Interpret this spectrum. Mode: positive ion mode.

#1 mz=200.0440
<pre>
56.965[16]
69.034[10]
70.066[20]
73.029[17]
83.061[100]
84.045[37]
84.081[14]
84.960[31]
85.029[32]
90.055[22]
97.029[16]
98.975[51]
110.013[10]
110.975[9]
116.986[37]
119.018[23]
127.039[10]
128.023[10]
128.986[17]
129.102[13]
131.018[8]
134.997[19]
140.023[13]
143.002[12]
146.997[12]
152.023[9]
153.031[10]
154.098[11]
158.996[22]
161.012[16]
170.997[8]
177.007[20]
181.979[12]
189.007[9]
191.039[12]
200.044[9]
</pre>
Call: Precursor loses C2H4O2 to 140.023. Small ions: 127.039 C6H7O3+, 97.029 C5H5O2+, 90.055 C3H8NO2+, 84.045 C4H6NO+, 69.034 C4H5O+. tR 13 s.

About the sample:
Source: Mus musculus
Instrument: Q Exactive
Material: stomach
Extract: methanol-water (1:1)
Method: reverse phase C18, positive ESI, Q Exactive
Data set: ABX 3D Mouse Plates 1-16
Tags: 3DMouse
